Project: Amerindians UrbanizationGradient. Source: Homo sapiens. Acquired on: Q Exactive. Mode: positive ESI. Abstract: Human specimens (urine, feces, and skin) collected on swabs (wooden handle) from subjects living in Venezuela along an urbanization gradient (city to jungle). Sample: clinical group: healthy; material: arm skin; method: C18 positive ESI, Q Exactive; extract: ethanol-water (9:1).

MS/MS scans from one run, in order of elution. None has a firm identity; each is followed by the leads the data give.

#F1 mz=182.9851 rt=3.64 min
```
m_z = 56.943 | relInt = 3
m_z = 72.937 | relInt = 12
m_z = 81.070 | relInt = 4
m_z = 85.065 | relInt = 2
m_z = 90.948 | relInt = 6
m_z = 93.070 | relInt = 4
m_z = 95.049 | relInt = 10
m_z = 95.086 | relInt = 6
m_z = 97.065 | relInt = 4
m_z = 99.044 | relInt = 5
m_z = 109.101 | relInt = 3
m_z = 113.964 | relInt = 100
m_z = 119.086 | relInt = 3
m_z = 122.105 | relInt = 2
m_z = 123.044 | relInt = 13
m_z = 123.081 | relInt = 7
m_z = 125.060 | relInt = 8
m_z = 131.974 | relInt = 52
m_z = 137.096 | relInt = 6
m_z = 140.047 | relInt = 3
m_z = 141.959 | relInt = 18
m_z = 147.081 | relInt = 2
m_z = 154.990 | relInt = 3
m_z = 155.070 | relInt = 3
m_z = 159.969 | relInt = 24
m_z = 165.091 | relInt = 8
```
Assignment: Probably not a sample metabolite as such: iron adduct ion, FeC5H7N2O2+. This scan alone may not settle the call.

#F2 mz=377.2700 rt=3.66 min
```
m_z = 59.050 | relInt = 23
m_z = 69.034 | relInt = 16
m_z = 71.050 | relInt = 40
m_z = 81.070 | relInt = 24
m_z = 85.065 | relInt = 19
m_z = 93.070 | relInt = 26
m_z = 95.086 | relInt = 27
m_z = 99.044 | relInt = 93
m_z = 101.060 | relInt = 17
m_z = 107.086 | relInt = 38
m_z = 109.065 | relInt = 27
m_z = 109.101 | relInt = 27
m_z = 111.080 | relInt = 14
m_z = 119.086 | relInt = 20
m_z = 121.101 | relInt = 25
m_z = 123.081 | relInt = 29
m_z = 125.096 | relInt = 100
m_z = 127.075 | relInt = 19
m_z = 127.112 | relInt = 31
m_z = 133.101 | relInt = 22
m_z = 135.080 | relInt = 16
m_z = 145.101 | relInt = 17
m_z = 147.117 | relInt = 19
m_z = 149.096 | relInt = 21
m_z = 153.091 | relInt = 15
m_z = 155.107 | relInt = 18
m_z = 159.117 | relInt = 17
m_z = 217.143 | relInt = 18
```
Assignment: Ion formula probably C23H37O4+. This scan alone may not settle the call.
Peak assignments: 59.050: C3H7O+; 69.034: C4H5O+; 71.050: C4H7O+; 81.070: C6H9+; 85.065: C5H9O+; 93.070: C7H9+; 95.086: C7H11+; 99.044: C5H7O2+; 101.060: C5H9O2+; 107.086: C8H11+; 109.065: C7H9O+; 109.101: C8H13+; 111.080: C7H11O+; 119.086: C9H11+; 127.075: C7H11O2+; 127.112: C8H15O+; 145.101: C11H13+; 147.117: C11H15+; 149.096: C10H13O+; 153.091: C9H13O2+; 155.107: C9H15O2+; 159.117: C12H15+; 217.143: C11H21O4+

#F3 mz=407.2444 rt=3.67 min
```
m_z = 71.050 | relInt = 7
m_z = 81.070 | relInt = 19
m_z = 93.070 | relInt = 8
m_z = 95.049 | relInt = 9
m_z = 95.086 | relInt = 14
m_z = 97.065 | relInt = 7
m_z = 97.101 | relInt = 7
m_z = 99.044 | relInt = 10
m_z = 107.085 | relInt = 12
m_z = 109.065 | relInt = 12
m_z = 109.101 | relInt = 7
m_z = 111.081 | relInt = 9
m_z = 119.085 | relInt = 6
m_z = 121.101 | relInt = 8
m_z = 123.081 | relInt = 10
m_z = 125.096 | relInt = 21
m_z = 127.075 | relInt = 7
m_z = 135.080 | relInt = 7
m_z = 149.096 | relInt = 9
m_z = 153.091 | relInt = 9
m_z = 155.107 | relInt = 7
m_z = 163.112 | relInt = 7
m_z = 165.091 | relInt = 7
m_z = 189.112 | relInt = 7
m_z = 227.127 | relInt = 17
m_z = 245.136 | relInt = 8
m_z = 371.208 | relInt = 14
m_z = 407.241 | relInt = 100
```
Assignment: Ranked ion formulas (unconfirmed): C23H35O6+, score 0.54. Top candidate: [M+H]+ of C23H34O6. Assuming C23H35O6+: assigned ions: 227.127 C12H19O4+, 189.112 C9H17O4+, 165.091 C10H13O2+, 163.112 C11H15O+, 155.107 C9H15O2+, 153.091 C9H13O2+, 149.096 C10H13O+, 127.075 C7H11O2+, 119.085 C9H11+, 111.081 C7H11O+, 109.101 C8H13+, 109.065 C7H9O+, 107.085 C8H11+, 99.044 C5H7O2+, 97.101 C7H13+, 97.065 C6H9O+, 95.086 C7H11+, 95.049 C6H7O+, 93.070 C7H9+, 81.070 C6H9+, 71.050 C4H7O+. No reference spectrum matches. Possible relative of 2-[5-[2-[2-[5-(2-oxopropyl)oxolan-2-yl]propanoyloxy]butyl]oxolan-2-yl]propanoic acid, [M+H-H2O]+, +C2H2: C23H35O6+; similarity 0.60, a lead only.

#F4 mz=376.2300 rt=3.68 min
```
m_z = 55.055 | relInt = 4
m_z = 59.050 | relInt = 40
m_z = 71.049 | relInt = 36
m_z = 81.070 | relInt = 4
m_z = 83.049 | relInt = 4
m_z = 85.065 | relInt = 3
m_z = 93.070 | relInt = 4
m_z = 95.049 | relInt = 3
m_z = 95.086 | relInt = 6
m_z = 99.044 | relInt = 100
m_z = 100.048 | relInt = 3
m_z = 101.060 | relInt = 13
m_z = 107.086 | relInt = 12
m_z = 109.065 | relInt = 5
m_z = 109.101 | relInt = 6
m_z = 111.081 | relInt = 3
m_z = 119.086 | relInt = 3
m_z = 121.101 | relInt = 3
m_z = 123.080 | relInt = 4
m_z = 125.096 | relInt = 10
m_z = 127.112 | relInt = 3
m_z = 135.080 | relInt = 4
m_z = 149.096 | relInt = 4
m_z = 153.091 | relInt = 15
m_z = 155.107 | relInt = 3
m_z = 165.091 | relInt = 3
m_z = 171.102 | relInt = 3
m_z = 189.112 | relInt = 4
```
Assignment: Ranked ion formulas (unconfirmed): C16H35NNaO7+, score 0.61; C22H34NO2S+, score 0.38. Top candidate: [M+Na]+ of C16H35NO7. Assuming C16H35NNaO7+: fragments: 189.112 C9H17O4+, 153.091 C9H13O2+, 149.096 C10H13O+, 109.101 C8H13+, 109.065 C7H9O+, 107.086 C8H11+, 101.060 C5H9O2+, 99.044 C5H7O2+, 95.086 C7H11+, 93.070 C7H9+, 83.049 C5H7O+, 71.049 C4H7O+, 59.050 C3H7O+. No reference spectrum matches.

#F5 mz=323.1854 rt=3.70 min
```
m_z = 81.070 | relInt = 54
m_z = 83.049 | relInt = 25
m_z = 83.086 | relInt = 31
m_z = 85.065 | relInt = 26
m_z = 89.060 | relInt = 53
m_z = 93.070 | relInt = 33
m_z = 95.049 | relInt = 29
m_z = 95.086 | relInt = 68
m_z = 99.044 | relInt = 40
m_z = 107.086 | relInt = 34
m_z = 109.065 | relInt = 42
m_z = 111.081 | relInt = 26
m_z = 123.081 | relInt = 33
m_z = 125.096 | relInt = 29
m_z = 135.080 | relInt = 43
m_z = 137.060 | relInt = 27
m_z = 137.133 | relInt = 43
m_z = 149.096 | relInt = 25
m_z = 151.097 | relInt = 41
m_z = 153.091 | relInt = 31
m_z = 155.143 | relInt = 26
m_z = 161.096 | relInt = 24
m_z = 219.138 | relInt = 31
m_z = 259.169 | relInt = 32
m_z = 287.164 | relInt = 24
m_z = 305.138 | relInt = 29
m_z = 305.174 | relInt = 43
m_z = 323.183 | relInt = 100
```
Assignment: Ion formula C18H27O5+; adduct and structure open. This scan alone may not settle the call.
Peak assignments: 81.070: C6H9+; 83.049: C5H7O+; 83.086: C6H11+; 85.065: C5H9O+; 93.070: C7H9+; 95.049: C6H7O+; 95.086: C7H11+; 99.044: C5H7O2+; 107.086: C8H11+; 109.065: C7H9O+; 111.081: C7H11O+; 137.060: C8H9O2+; 137.133: C10H17+; 149.096: C10H13O+; 151.097: C6H15O4+; 153.091: C9H13O2+; 155.143: C10H19O+; 161.096: C11H13O+; 219.138: C14H19O2+; 259.169: C17H23O2+ loss of CH2O2 + H2O; 287.164: C18H23O3+ loss of 2 H2O; 305.174: C18H25O4+ loss of H2O; 323.183: C18H27O5+ (precursor)

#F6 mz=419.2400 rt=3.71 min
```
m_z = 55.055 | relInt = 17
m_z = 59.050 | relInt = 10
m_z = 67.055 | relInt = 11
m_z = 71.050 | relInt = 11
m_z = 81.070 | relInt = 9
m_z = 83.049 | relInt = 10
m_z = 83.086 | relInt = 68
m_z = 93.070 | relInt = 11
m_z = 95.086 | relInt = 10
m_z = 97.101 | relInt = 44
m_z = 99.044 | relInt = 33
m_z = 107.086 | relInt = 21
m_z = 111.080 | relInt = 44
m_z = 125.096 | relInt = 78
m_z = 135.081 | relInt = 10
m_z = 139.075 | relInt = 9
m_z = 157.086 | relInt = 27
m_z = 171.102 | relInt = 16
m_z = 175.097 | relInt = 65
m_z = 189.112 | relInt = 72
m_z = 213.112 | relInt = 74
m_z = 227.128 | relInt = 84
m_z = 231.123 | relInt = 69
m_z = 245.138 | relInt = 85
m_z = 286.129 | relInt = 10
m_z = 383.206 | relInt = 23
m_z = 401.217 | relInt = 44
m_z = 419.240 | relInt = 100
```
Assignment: Fragments with one fitting formula: 157.086 C8H13O3+, 107.086 C8H11+, 97.101 C7H13+, 95.086 C7H11+, 93.070 C7H9+, 83.086 C6H11+, 83.049 C5H7O+, 81.070 C6H9+, 71.050 C4H7O+, 67.055 C5H7+, 59.050 C3H7O+, 55.055 C4H7+. Ranked ion formulas (unconfirmed): C19H35N2O8+, score 0.10. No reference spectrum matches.

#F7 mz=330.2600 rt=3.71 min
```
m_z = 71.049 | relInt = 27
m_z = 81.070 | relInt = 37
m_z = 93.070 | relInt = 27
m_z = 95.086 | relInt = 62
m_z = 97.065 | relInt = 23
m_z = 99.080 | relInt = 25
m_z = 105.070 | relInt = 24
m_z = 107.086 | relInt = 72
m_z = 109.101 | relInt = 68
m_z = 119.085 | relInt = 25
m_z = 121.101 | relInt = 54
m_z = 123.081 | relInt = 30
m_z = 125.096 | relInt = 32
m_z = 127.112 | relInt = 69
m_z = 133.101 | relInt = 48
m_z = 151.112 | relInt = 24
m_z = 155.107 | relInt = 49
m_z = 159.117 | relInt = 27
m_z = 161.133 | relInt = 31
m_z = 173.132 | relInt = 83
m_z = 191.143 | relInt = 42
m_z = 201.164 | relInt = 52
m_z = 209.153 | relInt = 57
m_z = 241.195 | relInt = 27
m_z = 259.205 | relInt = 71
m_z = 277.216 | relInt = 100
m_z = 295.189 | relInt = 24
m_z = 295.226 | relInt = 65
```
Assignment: Fragments with one fitting formula: 119.085 C9H11+, 109.101 C8H13+, 107.086 C8H11+, 105.070 C8H9+, 95.086 C7H11+, 93.070 C7H9+, 81.070 C6H9+, 71.049 C4H7O+. No formula scored well. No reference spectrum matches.

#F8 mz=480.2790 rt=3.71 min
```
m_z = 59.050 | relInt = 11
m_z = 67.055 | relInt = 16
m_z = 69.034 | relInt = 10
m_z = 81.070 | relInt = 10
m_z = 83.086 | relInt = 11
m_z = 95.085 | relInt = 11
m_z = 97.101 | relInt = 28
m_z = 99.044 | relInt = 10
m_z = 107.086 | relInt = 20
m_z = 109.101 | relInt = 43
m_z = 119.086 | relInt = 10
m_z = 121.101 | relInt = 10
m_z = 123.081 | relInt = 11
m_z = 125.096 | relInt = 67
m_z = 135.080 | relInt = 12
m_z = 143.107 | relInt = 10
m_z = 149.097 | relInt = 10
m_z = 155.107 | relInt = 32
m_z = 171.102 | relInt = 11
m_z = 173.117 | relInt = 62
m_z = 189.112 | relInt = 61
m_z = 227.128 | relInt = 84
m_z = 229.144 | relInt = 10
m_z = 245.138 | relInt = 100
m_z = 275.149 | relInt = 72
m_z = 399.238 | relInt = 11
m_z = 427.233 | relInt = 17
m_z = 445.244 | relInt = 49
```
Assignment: Ion formula probably C22H42NO10+.
Peak assignments: 59.050: C3H7O+; 67.055: C5H7+; 69.034: C4H5O+; 81.070: C6H9+; 83.086: C6H11+; 95.085: C7H11+; 97.101: C7H13+; 99.044: C5H7O2+; 107.086: C8H11+; 109.101: C8H13+; 119.086: C9H11+; 143.107: C8H15O2+; 149.097: C10H13O+; 155.107: C9H15O2+; 171.102: C9H15O3+; 173.117: C9H17O3+; 189.112: C9H17O4+; 227.128: C12H19O4+; 229.144: C12H21O4+; 245.138: C12H21O5+; 275.149: C13H23O6+; 399.238: C21H35O7+ loss of CH7NO3; 427.233: C22H35O8+ loss of 2 H2O + NH3; 445.244: C22H37O9+ loss of H2O + NH3
